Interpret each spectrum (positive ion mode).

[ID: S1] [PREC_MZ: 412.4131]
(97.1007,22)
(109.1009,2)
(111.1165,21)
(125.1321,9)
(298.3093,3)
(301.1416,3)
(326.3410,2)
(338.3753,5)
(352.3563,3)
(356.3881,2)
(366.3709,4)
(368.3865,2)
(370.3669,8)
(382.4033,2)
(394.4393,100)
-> Ion formula probably C26H54NO2+. A better scan would help confirm this. It comes off at 2722 s.

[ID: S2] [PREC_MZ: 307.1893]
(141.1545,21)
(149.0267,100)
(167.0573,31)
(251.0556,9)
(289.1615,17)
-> Ion formula probably C18H27O4+. Much of the strong signal is not assigned to this ion. It comes off at 2685 s.

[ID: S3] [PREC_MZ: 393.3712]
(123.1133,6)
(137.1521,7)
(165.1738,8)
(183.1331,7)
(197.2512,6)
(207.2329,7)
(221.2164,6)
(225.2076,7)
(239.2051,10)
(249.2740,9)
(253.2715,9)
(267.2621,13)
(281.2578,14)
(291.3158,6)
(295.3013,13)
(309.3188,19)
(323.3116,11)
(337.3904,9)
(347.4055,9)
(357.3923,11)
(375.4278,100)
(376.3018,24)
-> Ion formula probably C26H49O2+. A better scan would help confirm this. Much of the strong signal is not assigned to this ion. It comes off at 2734 s.

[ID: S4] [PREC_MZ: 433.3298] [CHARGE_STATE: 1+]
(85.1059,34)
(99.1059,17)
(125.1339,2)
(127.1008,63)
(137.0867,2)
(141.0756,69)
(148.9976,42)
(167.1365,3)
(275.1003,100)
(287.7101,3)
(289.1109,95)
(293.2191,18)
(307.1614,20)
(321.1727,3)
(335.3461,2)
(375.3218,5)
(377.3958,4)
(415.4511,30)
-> The ion is C27H45O4+. A better scan would help confirm this. Much of the strong signal is not assigned to this ion. It comes off at 2719 s.

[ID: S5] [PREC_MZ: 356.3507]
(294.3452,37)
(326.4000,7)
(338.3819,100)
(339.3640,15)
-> The ion is C22H46NO2+. Much of the strong signal is not assigned to this ion. It comes off at 2715 s.

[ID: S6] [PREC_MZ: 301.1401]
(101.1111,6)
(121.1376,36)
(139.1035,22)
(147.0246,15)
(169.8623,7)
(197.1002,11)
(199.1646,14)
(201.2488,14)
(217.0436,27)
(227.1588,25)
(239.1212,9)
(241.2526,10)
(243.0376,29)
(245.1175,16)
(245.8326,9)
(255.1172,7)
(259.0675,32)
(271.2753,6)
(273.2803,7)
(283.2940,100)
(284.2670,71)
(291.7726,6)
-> The ion is C16H22NaO4+. A better scan would help confirm this. Much of the strong signal is not assigned to this ion. It comes off at 2658 s.

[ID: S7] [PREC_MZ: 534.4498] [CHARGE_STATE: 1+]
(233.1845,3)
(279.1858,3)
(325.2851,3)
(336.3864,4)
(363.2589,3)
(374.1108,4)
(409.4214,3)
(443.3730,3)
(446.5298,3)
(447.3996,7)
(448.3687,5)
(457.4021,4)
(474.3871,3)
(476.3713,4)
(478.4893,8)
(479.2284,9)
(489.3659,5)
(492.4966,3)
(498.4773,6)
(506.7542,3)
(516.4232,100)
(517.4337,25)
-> Ion formula probably C33H60NO4+. Much of the strong signal is not assigned to this ion. It comes off at 2691 s.

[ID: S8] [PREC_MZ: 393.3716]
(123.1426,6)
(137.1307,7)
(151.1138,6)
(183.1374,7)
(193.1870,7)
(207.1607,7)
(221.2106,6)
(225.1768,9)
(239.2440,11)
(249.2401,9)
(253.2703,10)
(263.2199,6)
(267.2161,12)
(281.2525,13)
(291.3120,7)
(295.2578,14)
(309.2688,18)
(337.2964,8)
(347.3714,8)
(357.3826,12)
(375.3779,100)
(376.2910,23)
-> Ion formula probably C26H49O2+. A better scan would help confirm this. Much of the strong signal is not assigned to this ion. It comes off at 2665 s.

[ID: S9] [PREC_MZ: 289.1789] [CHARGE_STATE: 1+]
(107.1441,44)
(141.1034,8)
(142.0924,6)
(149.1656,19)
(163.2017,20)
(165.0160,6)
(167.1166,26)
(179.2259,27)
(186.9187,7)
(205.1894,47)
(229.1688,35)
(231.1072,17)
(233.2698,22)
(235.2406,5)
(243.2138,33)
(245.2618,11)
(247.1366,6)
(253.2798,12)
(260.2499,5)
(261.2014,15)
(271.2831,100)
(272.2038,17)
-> Ion formula probably C18H25O3+. A better scan would help confirm this. Much of the strong signal is not assigned to this ion. It comes off at 2697 s.

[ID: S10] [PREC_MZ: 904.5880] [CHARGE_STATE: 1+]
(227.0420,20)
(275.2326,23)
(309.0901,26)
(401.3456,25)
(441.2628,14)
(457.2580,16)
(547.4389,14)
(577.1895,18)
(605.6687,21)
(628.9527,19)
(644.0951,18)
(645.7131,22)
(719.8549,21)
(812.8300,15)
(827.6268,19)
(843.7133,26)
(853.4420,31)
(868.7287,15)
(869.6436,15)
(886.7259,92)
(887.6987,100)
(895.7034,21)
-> Ion formula probably C47H87NO13P+. Much of the strong signal is not assigned to this ion. It comes off at 2735 s.

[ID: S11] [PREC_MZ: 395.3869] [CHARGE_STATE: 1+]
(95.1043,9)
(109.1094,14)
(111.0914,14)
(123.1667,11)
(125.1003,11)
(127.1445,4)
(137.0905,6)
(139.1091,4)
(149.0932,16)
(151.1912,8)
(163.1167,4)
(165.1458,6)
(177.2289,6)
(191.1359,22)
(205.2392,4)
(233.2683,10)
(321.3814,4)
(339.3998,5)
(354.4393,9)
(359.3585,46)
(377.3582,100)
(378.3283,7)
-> The ion is C26H51O2+. A better scan would help confirm this. Much of the strong signal is not assigned to this ion. It comes off at 2687 s.

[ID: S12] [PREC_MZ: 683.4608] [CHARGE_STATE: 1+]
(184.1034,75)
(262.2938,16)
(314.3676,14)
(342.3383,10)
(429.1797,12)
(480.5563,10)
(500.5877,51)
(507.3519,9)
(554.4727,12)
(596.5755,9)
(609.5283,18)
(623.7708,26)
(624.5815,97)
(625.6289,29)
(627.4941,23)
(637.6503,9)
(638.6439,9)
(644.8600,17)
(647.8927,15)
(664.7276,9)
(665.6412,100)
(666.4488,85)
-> The ion is C40H63N2O7+. This ion alone may not settle the call. Much of the strong signal is not assigned to this ion. It comes off at 2664 s.

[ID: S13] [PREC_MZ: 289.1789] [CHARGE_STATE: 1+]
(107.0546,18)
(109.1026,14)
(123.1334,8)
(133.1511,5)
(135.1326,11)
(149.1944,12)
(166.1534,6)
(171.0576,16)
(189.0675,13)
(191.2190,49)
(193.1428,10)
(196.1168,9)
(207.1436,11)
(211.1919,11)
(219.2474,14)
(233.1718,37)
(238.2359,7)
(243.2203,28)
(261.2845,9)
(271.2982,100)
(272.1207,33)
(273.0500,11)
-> Ion formula probably C18H25O3+. A better scan would help confirm this. Much of the strong signal is not assigned to this ion. It comes off at 2757 s.

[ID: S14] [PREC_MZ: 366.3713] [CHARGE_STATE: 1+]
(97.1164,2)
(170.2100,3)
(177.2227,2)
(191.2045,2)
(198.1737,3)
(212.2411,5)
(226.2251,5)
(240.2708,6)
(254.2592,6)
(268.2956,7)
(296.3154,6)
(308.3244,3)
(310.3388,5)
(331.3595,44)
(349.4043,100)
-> The ion is C24H48NO+. A better scan would help confirm this. Much of the strong signal is not assigned to this ion. It comes off at 2721 s.

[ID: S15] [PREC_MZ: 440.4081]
(283.3361,12) (C20H43+)
(300.3072,17)
(340.3921,100) (C23H50N+)
(384.3659,7)
(422.4572,7)
(423.3990,4)
-> Ion formula probably C27H54NO3+. A better scan would help confirm this. It comes off at 2730 s.

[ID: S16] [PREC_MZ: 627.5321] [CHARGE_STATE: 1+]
(91.0538,13) (C7H7+)
(93.0694,11) (C7H9+)
(95.0851,24) (C7H11+)
(97.1007,10) (C7H13+)
(105.0695,11) (C8H9+)
(107.0852,7) (C8H11+)
(109.1009,16) (C8H13+)
(117.0696,5) (C9H9+)
(119.0852,16) (C9H11+)
(121.1008,12) (C9H13+)
(123.1167,9) (C9H15+)
(131.0854,7) (C10H11+)
(133.1008,11) (C10H13+)
(135.1165,6) (C10H15+)
(147.1167,7) (C11H15+)
(203.1791,13) (C15H23+)
(269.2259,5) (C20H29+)
(314.3412,100)
(339.2889,8) (C21H39O3+)
(341.3044,75) (C21H41O3+)
(395.3142,8) (C24H43O4+)
(627.5319,45) (precursor)
-> Ion formula probably C41H71O4+. It comes off at 2693 s.

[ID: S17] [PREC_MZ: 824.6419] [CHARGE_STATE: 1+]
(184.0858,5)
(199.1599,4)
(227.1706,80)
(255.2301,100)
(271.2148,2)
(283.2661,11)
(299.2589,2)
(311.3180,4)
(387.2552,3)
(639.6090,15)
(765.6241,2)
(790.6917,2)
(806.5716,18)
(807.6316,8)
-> The ion is C44H90NO12+. A better scan would help confirm this. It comes off at 2750 s.

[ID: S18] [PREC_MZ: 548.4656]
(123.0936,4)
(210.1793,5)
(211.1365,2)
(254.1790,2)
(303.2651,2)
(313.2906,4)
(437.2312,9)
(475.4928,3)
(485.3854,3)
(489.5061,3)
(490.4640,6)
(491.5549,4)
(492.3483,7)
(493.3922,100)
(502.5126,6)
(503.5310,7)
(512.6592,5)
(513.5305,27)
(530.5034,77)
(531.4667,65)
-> Ion formula probably C34H62NO4+. A better scan would help confirm this. Much of the strong signal is not assigned to this ion. It comes off at 2654 s.

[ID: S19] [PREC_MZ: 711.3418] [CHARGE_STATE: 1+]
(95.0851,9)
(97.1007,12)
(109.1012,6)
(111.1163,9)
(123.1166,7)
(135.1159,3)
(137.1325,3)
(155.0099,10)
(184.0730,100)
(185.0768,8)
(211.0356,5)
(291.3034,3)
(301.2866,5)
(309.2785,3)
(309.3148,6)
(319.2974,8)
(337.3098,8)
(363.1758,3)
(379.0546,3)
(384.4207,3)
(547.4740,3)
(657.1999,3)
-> Small ions: 123.1166 C9H15+, 111.1163 C8H15+, 109.1012 C8H13+, 97.1007 C7H13+, 95.0851 C7H11+. No confident formula. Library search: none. It comes off at 2678 s.

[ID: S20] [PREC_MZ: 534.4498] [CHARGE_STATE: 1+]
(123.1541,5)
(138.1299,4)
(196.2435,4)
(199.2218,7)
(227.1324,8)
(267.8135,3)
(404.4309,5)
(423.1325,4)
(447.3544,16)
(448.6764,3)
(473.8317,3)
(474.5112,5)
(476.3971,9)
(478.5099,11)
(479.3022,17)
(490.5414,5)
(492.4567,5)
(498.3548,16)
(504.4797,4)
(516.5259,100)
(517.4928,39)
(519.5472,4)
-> Ion formula probably C33H60NO4+. A better scan would help confirm this. Much of the strong signal is not assigned to this ion. It comes off at 2752 s.

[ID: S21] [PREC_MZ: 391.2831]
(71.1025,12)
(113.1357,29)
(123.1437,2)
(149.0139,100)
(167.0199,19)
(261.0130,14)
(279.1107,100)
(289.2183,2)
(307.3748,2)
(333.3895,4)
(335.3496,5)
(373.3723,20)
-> Ion formula probably C24H39O4+. A better scan would help confirm this. Much of the strong signal is not assigned to this ion. It comes off at 2720 s.

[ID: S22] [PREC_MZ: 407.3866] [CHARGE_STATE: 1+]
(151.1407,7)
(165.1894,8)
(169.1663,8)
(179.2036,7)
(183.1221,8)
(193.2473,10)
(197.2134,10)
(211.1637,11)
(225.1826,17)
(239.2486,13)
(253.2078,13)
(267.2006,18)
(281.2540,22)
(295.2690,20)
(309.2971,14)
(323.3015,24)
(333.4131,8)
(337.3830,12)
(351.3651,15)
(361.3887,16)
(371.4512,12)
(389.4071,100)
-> The ion is C27H51O2+. A better scan would help confirm this. Much of the strong signal is not assigned to this ion. It comes off at 2716 s.

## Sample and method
Sample origin: Homo sapiens
Mass spectrometer: LTQ Orbitrap Velos
Material: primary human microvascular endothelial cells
Treatment: mock infection
Method: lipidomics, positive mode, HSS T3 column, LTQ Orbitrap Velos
Extract: MPLEx chloroform phase (lipids)
Time: 0 h
Study: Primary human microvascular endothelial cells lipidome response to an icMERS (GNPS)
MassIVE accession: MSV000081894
